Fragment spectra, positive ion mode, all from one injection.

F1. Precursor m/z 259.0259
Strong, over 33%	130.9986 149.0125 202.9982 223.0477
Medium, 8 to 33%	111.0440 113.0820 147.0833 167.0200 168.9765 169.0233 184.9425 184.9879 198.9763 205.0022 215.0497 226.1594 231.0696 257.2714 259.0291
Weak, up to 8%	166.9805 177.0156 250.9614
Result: Mass differences fit HCl to 223.0477. Elutes at 182 s.

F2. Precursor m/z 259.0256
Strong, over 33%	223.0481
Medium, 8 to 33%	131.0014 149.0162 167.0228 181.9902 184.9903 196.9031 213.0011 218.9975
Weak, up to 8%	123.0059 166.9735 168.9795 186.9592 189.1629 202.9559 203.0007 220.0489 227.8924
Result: Likely iron adduct ion: FeC9H15O5+. Estimated probability 0.80. Elutes at 68 s.

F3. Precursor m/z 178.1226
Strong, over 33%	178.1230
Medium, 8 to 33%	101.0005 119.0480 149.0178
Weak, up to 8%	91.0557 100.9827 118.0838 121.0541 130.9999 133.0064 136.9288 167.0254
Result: Ion formula probably C11H16NO+. Elutes at 21 s.

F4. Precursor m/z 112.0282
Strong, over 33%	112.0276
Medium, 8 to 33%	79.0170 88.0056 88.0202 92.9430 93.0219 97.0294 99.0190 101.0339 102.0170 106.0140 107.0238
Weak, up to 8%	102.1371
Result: No confident match or formula. Elutes at 234 s.

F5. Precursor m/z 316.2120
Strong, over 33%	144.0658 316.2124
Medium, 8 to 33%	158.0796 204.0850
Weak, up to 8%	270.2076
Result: Composition C16H30NO5+; not identified further. This scan alone may not settle the call. Estimated probability 0.94. Elutes at 159 s.
Assigned peaks: 144.0658 = C6H10NO3+; 158.0796 = C7H12NO3+; 204.0850 = C8H14NO5+; 316.2124 = C16H30NO5+ (precursor)

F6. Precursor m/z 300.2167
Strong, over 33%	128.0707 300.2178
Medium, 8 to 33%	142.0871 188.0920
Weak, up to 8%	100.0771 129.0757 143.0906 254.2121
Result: Likely formula C16H29NO4 ([M+H]+, ion C16H30NO4+). This scan alone may not settle the call. Estimated probability 0.72. Elutes at 165 s.
Assigned peaks: 128.0707 = C6H10NO2+; 188.0920 = C8H14NO4+; 254.2121 = C15H28NO2+ loss of CH2O2; 300.2178 = C16H30NO4+ (precursor)

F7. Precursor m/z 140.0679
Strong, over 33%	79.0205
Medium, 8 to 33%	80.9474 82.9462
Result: Composition C5H11NNaO2+; not identified further. Another ion of the same compound would help confirm this. Much of the strong signal is not assigned to this ion. Elutes at 16 s.

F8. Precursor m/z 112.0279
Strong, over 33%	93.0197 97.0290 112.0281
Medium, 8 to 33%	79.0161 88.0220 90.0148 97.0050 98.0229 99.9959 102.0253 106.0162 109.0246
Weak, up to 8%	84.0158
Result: No confident match or formula. Elutes at 128 s.

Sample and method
Species: Mus musculus
Instrument: Bruker impact HD (Q-TOF)
Study design: Untargeted metabolomics of maternal and fetal samples from mice at embryonic day 15.5 in a maternal immune stimulation (MIA) pregnancy model.
Time: embryonic day 15.5
Study: Maternal and fetal metabolites during MIA (mosue) E15.5
